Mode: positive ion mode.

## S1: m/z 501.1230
291.0493 12 C14H11O7+,
279.0494 15 C13H11O7+,
231.0283 15 C12H7O5+,
215.0335 8 C12H7O4+,
205.0493 8 C11H9O4+,
203.0336 100 C11H7O4+,
163.0388 11 C9H7O3+,
149.0231 9 C8H5O3+,
147.0438 20 C9H7O2+,
85.0289 12 C4H5O2+
Result: Likely formula C21H24O14 ([M+H]+, ion C21H25O14+). Collision energy 27.5.

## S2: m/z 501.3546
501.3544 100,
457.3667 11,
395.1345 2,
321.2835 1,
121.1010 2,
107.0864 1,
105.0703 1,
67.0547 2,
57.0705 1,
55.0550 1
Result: Losses from the precursor: CO2 to 457.3667. Low-mass fragments fit 121.1010 C9H13+, 105.0703 C8H9+, 67.0547 C5H7+, 57.0705 C4H9+, 55.0550 C4H7+. Collision energy 27.5.

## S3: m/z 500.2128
137.0596 100 C8H9O2+
Result: Tentatively COc1cc(C(CO)C(O)c2ccc(OC3OC(CO)C(O)C(O)C3O)c(OC)c2)ccc1O or a related isomer (C23H30O11, [M+NH4]+). Collision energy 27.5.
Chance of each structure for C23H30O11 [M+NH4]+: Hovetrichoside A, COc1cc(C(CO)C(OC2OC(CO)C(O)C(O)C2O)c2ccc(O)c(OC)c2)ccc1O 0.12 | COc1cc(C(CO)C(O)c2ccc(OC3OC(CO)C(O)C(O)C3O)c(OC)c2)ccc1O 0.11 | something else 0.77

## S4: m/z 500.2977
311.2574 100 C19H35O3+,
98.9844 12 H4O4P+,
97.1014 26 C7H13+,
83.0860 39 C6H11+,
81.0705 10 C6H9+,
71.0862 10 C5H11+,
69.0705 43 C5H9+,
57.0707 20 C4H9+,
57.0343 16 C3H5O+,
55.0551 38 C4H7+
Result: Likely the lipid LPG 16:1 (C22H43O9P, [M+NH4]+). Collision energy 27.5.

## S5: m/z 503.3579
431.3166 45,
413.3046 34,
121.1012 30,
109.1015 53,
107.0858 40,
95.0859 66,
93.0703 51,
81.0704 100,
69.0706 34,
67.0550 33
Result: Ranked ion formulas (unconfirmed): C27H51O8+ (score 0.81, explains 100%). The first would be C27H50O8 as [M+H]+. If C27H51O8+: main product ions: 431.3166 C27H43O4+, 413.3046 C27H41O3+, 121.1012 C9H13+, 109.1015 C8H13+, 107.0858 C8H11+, 95.0859 C7H11+, 93.0703 C7H9+, 81.0704 C6H9+, 69.0706 C5H9+, 67.0550 C5H7+. Collision energy 27.5.

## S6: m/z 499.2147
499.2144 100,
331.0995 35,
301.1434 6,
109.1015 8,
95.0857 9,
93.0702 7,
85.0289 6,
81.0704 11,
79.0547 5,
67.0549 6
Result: Ranked ion formulas (unconfirmed): C28H35O6S+ (score 0.17, explains 97%); C22H36NaO11+ (score 0.14, explains 92%). Low-mass fragments fit 109.1015 C8H13+, 95.0857 C7H11+, 93.0702 C7H9+, 85.0289 C4H5O2+, 81.0704 C6H9+, 79.0547 C6H7+, 67.0549 C5H7+. Collision energy 27.5.

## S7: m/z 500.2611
450.2236 10 C20H37NO8P+,
184.0731 100 C5H15NO4P+,
124.9998 30 C2H6O4P+,
104.1072 5 C5H14NO+,
86.0969 43 C5H12N+,
81.0704 6 C6H9+,
60.0815 7 C3H10N+
Result: Tentatively the lipid LPC 13:1;O3 (C21H42NO10P, [M+H]+). Collision energy 27.5.

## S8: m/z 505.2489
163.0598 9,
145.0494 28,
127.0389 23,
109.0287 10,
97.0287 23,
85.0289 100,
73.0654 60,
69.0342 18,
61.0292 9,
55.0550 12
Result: Ranked ion formulas (unconfirmed): C20H41O14+ (score 0.71, explains 89%). The first would be C20H40O14 as [M+H]+. If C20H41O14+: peaks explained: 163.0598 C6H11O5+, 145.0494 C6H9O4+, 127.0389 C6H7O3+, 109.0287 C6H5O2+, 97.0287 C5H5O2+, 85.0289 C4H5O2+, 73.0654 C4H9O+, 69.0342 C4H5O+, 61.0292 C2H5O2+, 55.0550 C4H7+. Collision energy 27.5.

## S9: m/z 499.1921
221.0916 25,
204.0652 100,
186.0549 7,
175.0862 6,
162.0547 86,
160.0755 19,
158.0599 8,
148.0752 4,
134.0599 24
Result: Ranked ion formulas (unconfirmed): C22H31N2O11+ (score 0.44, explains 96%). Collision energy 27.5.

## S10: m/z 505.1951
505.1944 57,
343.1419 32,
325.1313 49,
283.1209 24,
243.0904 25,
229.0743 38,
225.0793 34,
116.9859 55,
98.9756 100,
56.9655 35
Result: Likely calcium adduct ion: CaC16H38N4O9Cl+. Collision energy 27.5.

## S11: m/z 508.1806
213.0906 100 C14H13O2+,
147.0439 8 C9H7O2+,
127.0388 8 C6H7O3+,
119.0491 64 C8H7O+,
107.0493 9 C7H7O+,
97.0286 13 C5H5O2+,
91.0545 26 C7H7+,
85.0288 48 C4H5O2+,
81.0339 7 C5H5O+,
69.0341 12 C4H5O+
Result: Ion formula probably C24H30NO11+. Collision energy 27.5.

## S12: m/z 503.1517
503.1512 100 precursor,
353.0834 75 C14H18NaO9+,
345.0427 3 C11H14NaO11+,
323.0925 4,
191.0311 44 C8H8NaO4+,
190.0233 51 C8H7NaO4+•,
175.0006 4 C7H4NaO4+,
85.0289 5 C4H5O2+,
79.0547 4 C6H7+
Result: Ion formula probably C23H28NaO11+. Collision energy 27.5.

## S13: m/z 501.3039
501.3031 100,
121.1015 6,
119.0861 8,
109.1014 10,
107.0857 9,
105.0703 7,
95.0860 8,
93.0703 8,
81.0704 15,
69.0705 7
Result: Ranked ion formulas (unconfirmed): C26H45O9+ (score 0.17, explains 96%); C24H46NaO9+ (score 0.11, explains 93%). Low-mass fragments fit 121.1015 C9H13+, 119.0861 C9H11+, 109.1014 C8H13+, 107.0857 C8H11+, 105.0703 C8H9+, 95.0860 C7H11+, 93.0703 C7H9+, 81.0704 C6H9+, 69.0705 C5H9+. Collision energy 27.5.

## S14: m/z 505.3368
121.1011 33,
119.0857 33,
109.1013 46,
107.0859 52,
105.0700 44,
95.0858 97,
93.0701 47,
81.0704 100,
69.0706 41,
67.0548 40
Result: Ranked ion formulas (unconfirmed): C26H49O9+ (score 0.80, explains 96%). The first would be C26H48O9 as [M+H]+. If C26H49O9+: fragment formulas: 121.1011 C9H13+, 119.0857 C9H11+, 109.1013 C8H13+, 107.0859 C8H11+, 105.0700 C8H9+, 95.0858 C7H11+, 93.0701 C7H9+, 81.0704 C6H9+, 69.0706 C5H9+, 67.0548 C5H7+. Collision energy 27.5.

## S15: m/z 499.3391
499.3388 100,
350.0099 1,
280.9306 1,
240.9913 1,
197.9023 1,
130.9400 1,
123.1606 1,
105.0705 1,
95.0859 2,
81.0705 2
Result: Ion formula probably C29H48NaO5+. The call may need more than this one scan. Collision energy 27.5.

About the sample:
Organism listed for the study: Cercis glabra
Instrument: Q Exactive
Title: Reference metabolome of Cercis glabra, several tissues, redundant spectra removed
